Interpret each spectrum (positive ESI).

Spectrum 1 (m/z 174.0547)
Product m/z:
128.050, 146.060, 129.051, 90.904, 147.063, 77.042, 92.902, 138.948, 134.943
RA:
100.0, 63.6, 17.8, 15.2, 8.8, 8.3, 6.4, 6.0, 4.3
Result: [M+H]+ of C10H7NO2; best candidate, uncertain: 2-quinolinecarboxylic acid, O=C(O)c1ccc2ccccc2n1. This scan alone may not settle the call. Confidence 0.58. Retention time: 83 s.
Ranked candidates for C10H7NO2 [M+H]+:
- 2-quinolinecarboxylic acid, O=C(O)c1ccc2ccccc2n1 (58%)
- not listed (42%)
Peaks:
- 146.060 = C9H8NO+ (CO lost)
- 128.050 = C9H6N+ (CH2O2 lost)

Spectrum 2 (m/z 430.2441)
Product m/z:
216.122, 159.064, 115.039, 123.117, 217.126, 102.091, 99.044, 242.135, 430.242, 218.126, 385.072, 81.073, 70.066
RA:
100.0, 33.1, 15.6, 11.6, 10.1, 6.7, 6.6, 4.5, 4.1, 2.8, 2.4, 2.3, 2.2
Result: [M+H]+ of C21H35NO8, probably COC(=O)CCC(=O)OCCN1C(C)(C)CC(OC(=O)CCC(=O)OC)CC1(C)C. Confidence 0.78. Retention time: 203 s.
Ranked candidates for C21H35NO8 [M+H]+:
- COC(=O)CCC(=O)OCCN1C(C)(C)CC(OC(=O)CCC(=O)OC)CC1(C)C (78%)
- not listed (22%)
Peaks:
- 430.242 = C21H36NO8+ precursor
- 216.122 = C10H18NO4+
- 159.064 = C7H11O4+ from *CCOC(=O)CCC(=O)OC
- 123.117 = C9H15+
- 115.039 = C5H7O3+ from *C(=O)CCC(=O)OC
- 102.091 = C5H12NO+
- 99.044 = C5H7O2+

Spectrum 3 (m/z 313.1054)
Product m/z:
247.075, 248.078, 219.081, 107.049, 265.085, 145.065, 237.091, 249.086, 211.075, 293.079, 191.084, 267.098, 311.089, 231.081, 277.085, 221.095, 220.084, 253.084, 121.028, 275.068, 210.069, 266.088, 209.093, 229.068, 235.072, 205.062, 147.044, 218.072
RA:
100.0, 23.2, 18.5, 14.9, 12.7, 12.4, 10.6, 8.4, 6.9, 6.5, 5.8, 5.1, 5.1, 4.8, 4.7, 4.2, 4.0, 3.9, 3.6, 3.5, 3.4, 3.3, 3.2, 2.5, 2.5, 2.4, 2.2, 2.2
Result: Ion C18H17O5+, likely [M+H]+ of C18H16O5; structure open. Confidence 0.78. Retention time: 205 s.
Peaks:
- 277.085 = C18H13O3+ (2 H2O lost)
- 265.085 = C17H13O3+ (CH4O2 lost)
- 247.075 = C17H11O2+ (CH6O3 lost)
- 237.091 = C16H13O2+ (C2H4O3 lost)
- 231.081 = C17H11O+ (CH6O4 lost)
- 221.095 = C16H13O+ (C2H4O4 lost)
- 219.081 = C16H11O+ (C2H6O4 lost)
- 211.075 = C14H11O2+ (C4H6O3 lost)
- 145.065 = C10H9O+ (C8H8O4 lost)
- 107.049 = C7H7O+

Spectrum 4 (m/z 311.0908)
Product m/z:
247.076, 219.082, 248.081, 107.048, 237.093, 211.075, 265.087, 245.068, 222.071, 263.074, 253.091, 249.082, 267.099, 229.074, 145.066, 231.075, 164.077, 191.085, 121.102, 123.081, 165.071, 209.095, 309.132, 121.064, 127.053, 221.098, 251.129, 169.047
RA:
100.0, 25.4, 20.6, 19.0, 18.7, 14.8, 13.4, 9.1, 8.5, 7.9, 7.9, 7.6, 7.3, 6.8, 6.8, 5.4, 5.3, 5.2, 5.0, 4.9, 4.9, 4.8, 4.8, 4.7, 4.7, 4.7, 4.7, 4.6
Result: Ion C18H15O5+, likely [M+H]+ of C18H14O5; structure open. Confidence 0.84. Retention time: 207 s.
Peaks:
- 265.087 = C17H13O3+ (CH2O2 lost)
- 247.076 = C17H11O2+ (CH2O2 + H2O lost)
- 237.093 = C16H13O2+ (C2H2O3 lost)
- 219.082 = C16H11O+ (C2H4O4 lost)
- 211.075 = C14H11O2+ (C4H4O3 lost)
- 191.085 = C15H11+ (C3H4O5 lost)
- 165.071 = C13H9+ (C5H6O5 lost)
- 145.066 = C10H9O+ (C8H6O4 lost)
- 127.053 = C10H7+ (C8H8O5 lost)
- 107.048 = C7H7O+

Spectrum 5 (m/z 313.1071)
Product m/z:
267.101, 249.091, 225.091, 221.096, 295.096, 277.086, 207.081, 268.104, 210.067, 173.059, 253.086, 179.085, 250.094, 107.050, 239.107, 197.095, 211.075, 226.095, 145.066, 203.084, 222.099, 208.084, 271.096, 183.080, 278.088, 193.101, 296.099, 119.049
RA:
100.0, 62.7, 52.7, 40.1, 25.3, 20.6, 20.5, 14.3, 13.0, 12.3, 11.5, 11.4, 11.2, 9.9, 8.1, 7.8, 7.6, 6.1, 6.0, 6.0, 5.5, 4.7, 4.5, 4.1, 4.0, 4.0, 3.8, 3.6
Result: Ion C18H17O5+, likely [M+H]+ of C18H16O5; structure open. Confidence 0.90. Retention time: 217 s.
Peaks:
- 295.096 = C18H15O4+ (H2O lost)
- 277.086 = C18H13O3+ (2 H2O lost)
- 271.096 = C16H15O4+ (C2H2O lost)
- 267.101 = C17H15O3+ (CH2O2 lost)
- 253.086 = C16H13O3+ (C2H4O2 lost)
- 249.091 = C17H13O2+ (CH2O2 + H2O lost)
- 239.107 = C16H15O2+ (C2H2O3 lost)
- 225.091 = C15H13O2+ (C3H4O3 lost)
- 221.096 = C16H13O+ (C2H4O4 lost)
- 211.075 = C14H11O2+ (C4H6O3 lost)
- 207.081 = C15H11O+ (C3H6O4 lost)
- 203.084 = C16H11+ (C2H6O5 lost)
- 197.095 = C14H13O+ (C4H4O4 lost)
- 183.080 = C13H11O+ (C5H6O4 lost)
- 179.085 = C14H11+ (C4H6O5 lost)
- 173.059 = C11H9O2+ (C7H8O3 lost)
- 145.066 = C10H9O+ (C8H8O4 lost)
- 107.050 = C7H7O+

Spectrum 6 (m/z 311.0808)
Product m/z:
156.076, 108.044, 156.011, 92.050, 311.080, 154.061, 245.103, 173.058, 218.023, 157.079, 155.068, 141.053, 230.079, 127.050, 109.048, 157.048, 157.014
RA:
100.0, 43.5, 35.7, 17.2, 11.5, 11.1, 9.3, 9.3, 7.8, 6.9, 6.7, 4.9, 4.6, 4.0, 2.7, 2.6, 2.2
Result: [M+H]+ of C12H14N4O4S, probably Sulfadimethoxine, COc1cc(NS(=O)(=O)c2ccc(N)cc2)nc(OC)n1. Confidence 0.79. Retention time: 230 s.
Ranked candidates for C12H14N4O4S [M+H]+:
- Sulfadimethoxine, COc1cc(NS(=O)(=O)c2ccc(N)cc2)nc(OC)n1 (79%)
- sulphamoprine, COc1cc(OC)nc(NS(=O)(=O)c2ccc(N)cc2)n1 (9%)
- Sulfadoxine, COc1ncnc(NS(=O)(=O)c2ccc(N)cc2)c1OC (5%)
- not listed (7%)
Peaks:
- 311.080 = C12H15N4O4S+ precursor
- 245.103 = C12H13N4O2+ (H2O2S lost)
- 218.023 = C6H8N3O4S+ from *S(=O)(=O)Nc1cc(OC)nc(OC)n1
- 156.076 = C6H10N3O2+ from *Nc1cc(OC)nc(OC)n1
- 156.011 = C6H6NO2S+ from *S(=O)(=O)c1ccc(N)cc1
- 154.061 = C6H8N3O2+ from *Nc1cc(OC)nc(OC)n1
- 127.050 = C5H7N2O2+ (C7H8N2O2S lost)
- 108.044 = C6H6NO+
- 92.050 = C6H6N+ from *c1ccc(N)cc1

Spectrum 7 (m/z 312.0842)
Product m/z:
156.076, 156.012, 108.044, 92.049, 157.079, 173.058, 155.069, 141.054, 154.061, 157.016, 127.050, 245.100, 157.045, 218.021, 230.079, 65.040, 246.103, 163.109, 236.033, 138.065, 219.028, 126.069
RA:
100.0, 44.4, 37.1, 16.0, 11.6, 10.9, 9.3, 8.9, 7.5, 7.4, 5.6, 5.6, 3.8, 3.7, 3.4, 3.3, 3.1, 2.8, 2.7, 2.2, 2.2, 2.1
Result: By mass alone: 92.049 C6H6N+. Formula candidates: C13H18N3O2S2+ (score 0.37, explains 92%). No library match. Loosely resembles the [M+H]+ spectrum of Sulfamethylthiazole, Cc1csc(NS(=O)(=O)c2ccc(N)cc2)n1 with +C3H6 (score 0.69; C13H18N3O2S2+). Retention time: 237 s.

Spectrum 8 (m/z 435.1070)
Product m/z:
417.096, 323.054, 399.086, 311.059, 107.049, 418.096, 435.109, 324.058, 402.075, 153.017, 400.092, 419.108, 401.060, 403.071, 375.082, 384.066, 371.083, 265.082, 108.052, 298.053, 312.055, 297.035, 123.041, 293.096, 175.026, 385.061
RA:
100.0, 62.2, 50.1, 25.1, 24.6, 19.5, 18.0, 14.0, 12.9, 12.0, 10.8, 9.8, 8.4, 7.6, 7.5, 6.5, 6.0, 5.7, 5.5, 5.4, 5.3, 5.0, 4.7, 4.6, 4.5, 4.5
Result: Ion C24H19O8+, likely [M+H]+ of C24H18O8; structure open. This scan alone may not settle the call. Confidence 0.73. Retention time: 240 s.
Peaks:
- 435.109 = C24H19O8+ precursor
- 417.096 = C24H17O7+ (H2O lost)
- 399.086 = C24H15O6+ (2 H2O lost)
- 323.054 = C18H11O6+ (C6H8O2 lost)
- 293.096 = C22H13O+ (C2H6O7 lost)
- 107.049 = C7H7O+

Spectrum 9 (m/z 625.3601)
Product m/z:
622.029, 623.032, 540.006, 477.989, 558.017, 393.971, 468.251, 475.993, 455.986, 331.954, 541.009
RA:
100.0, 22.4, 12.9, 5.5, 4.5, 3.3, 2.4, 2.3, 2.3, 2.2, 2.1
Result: Ion formula C34H49N4O7+; adduct and structure open. This scan alone may not settle the call. Much of the strong signal is not assigned to this ion. Retention time: 247 s.

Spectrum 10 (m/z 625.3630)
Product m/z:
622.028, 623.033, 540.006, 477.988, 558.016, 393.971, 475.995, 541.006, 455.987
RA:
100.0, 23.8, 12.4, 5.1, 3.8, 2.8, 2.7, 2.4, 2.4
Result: Ion formula C34H49N4O7+; adduct and structure open. This scan alone may not settle the call. Much of the strong signal is not assigned to this ion. Retention time: 249 s.

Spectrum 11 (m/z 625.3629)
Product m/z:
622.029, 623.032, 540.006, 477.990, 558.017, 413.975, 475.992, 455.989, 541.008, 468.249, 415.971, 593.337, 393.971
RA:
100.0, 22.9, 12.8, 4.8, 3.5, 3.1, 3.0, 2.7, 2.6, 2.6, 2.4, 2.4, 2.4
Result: Ion formula C34H49N4O7+; adduct and structure open. This scan alone may not settle the call. Much of the strong signal is not assigned to this ion. Retention time: 251 s.

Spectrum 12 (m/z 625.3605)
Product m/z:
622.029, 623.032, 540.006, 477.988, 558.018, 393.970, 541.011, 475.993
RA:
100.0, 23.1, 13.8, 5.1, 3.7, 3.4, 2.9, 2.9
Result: Ion formula C34H49N4O7+; adduct and structure open. This scan alone may not settle the call. Much of the strong signal is not assigned to this ion. Retention time: 252 s.

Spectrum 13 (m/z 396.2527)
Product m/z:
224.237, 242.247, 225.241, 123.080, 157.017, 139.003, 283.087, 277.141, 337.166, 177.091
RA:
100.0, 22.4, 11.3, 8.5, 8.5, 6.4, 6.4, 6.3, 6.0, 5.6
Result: Tentative composition C18H39NO6P+. Confidence 0.81. Retention time: 333 s.
Peaks:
- 242.247 = C15H32NO+ (C3H7O5P lost)
- 224.237 = C15H30N+ (C3H9O6P lost)
- 123.080 = C8H11O+

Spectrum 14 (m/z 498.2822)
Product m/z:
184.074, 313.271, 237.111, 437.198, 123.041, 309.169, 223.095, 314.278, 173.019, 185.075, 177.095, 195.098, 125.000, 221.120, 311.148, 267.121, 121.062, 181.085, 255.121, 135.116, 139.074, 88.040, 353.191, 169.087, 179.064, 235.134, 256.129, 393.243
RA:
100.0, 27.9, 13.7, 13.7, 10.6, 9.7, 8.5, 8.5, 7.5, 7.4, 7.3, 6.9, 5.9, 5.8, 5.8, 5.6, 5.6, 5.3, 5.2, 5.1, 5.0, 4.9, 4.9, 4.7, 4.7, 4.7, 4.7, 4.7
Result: Ion C22H45NO9P+, likely [M+H]+ of C22H44NO9P; structure open. Confidence 0.78. Retention time: 380 s.
Peaks:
- 393.243 = C19H38O6P+ (C3H7NO3 lost)
- 184.074 = C5H15NO4P+
- 169.087 = C9H13O3+
- 135.116 = C10H15+
- 125.000 = C2H6O4P+
- 88.040 = C3H6NO2+

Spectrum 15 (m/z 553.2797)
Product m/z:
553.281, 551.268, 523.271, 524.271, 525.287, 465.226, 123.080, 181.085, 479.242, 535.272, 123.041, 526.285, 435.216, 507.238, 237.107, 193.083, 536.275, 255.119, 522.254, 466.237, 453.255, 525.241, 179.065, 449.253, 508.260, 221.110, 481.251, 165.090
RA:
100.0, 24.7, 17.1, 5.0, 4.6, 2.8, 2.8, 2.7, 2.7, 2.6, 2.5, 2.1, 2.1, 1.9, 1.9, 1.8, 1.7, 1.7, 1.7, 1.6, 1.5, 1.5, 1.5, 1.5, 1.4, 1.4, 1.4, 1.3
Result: Tentative composition C30H42NaO8+. This scan alone may not settle the call. Confidence 0.72. Retention time: 404 s.
Peaks:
- 553.281 = C30H42NaO8+ precursor
- 523.271 = C29H40NaO7+ (CH2O lost)
- 507.238 = C28H36NaO7+ (C2H6O lost)
- 165.090 = C10H13O2+
- 123.080 = C8H11O+

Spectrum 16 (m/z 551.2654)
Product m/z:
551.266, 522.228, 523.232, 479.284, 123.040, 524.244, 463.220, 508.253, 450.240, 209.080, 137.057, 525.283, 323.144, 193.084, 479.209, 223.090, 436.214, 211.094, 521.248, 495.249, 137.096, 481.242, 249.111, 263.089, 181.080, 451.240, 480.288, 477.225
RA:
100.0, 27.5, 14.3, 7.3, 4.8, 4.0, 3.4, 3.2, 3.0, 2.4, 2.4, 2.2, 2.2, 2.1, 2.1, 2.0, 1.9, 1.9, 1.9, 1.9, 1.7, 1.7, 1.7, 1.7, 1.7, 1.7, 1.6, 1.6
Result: Ion C33H35N4O4+, likely [M+H]+ of C33H34N4O4; structure open. This scan alone may not settle the call. Confidence 0.71. Retention time: 417 s.
Ranked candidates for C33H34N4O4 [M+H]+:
- CCCC1=C(C)c2cc3nc(cc4[nH]c(cc5[nH]c6c(c1n2)C(=O)OC(=O)c6c5C)C(CC)C4C)C(C(C)=O)=C3C (12%)
- CCC1=C(C)C2=NC1=CC1=NC3=C(C(=O)OC(=O)C3=C1C)C1=NC(=CC3=NC(=C2)C(CC)=C3C)C(C)C1CCCO (in silico) (3%)
- not listed (85%)
Peaks:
- 551.266 = C33H35N4O4+ precursor
- 523.232 = C31H31N4O4+ (C2H4 lost)
- 479.284 = C31H35N4O+ (C2O3 lost)
- 479.209 = C29H27N4O3+ (C4H8O lost)
- 477.225 = C30H29N4O2+ (C3H6O2 lost)
- 451.240 = C30H31N2O2+ (C3H4N2O2 lost)
- 323.144 = C24H19O+
- 249.111 = C14H17O4+
- 137.096 = C9H13O+

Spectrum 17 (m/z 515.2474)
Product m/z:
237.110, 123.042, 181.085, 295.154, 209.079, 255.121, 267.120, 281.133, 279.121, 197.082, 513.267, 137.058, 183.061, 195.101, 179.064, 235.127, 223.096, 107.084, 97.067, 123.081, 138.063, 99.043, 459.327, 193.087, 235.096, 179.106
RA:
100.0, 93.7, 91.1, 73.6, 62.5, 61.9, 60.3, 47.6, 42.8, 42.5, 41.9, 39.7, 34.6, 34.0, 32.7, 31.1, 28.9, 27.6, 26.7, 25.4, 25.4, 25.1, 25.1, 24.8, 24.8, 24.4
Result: Ion C23H40NaO11+, likely [M+Na]+ of C23H40O11; structure open. This scan alone may not settle the call. Confidence 0.70. Retention time: 422 s.
Peaks:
- 281.133 = C22H17+
- 179.106 = C11H15O2+
- 123.081 = C8H11O+
- 99.043 = C5H7O2+

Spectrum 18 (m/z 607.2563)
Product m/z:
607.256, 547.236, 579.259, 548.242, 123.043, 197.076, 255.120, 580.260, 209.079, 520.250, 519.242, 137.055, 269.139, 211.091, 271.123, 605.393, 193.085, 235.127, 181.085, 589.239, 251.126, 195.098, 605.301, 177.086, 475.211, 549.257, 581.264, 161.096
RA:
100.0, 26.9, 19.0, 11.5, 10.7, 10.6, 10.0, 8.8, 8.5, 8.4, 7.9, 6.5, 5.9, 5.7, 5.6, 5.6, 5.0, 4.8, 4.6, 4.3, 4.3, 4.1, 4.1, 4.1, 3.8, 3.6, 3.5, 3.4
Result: Tentative composition C35H35N4O6+. Confidence 0.62. Retention time: 450 s.
Peaks:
- 607.256 = C35H35N4O6+ precursor
- 579.259 = C34H35N4O5+ (CO lost)
- 547.236 = C33H31N4O4+ (C2H4O2 lost)
- 520.250 = C34H34NO4+ (CHN3O2 lost)
- 519.242 = C32H31N4O3+ (C3H4O3 lost)
- 271.123 = C19H15N2+
- 211.091 = C6H15N2O6+
- 161.096 = C11H13O+

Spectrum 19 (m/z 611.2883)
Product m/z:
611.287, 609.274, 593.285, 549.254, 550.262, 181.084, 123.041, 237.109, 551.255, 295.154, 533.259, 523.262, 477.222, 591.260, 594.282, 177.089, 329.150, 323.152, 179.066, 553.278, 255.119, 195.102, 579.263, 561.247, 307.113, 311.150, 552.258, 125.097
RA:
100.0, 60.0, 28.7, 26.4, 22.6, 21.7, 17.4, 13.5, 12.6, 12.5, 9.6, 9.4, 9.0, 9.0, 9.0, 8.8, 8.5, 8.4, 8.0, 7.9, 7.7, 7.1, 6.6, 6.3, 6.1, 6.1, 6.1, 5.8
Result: Tentative composition C35H39N4O6+. Confidence 0.70. Retention time: 468 s.
Ranked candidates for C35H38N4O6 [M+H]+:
- CCc1c2[nH]c(c1C)C=C1NC(=C3c4[nH]c(c(C)c4C(=O)C3C(=O)OC)C=c3[nH]c(c(C=O)c3CC)=C2)C(CCC(=O)O)C1C (15%)
- not listed (85%)
Peaks:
- 611.287 = C35H39N4O6+ precursor
- 579.263 = C34H35N4O5+ (CH4O lost)
- 561.247 = C34H33N4O4+ (CH6O2 lost)
- 553.278 = C33H37N4O4+ (C2H2O2 lost)
- 551.255 = C34H35N2O5+ (CH4N2O lost)
- 549.254 = C33H33N4O4+ (C2H6O2 lost)
- 533.259 = C33H33N4O3+ (C2H6O3 lost)
- 523.262 = C33H35N2O4+ (C2H4N2O2 lost)
- 329.150 = C18H21N2O4+
- 307.113 = C23H15O+
- 125.097 = C8H13O+

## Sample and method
Source: Ceratotherium simum simum
MS platform: maXis
Preparation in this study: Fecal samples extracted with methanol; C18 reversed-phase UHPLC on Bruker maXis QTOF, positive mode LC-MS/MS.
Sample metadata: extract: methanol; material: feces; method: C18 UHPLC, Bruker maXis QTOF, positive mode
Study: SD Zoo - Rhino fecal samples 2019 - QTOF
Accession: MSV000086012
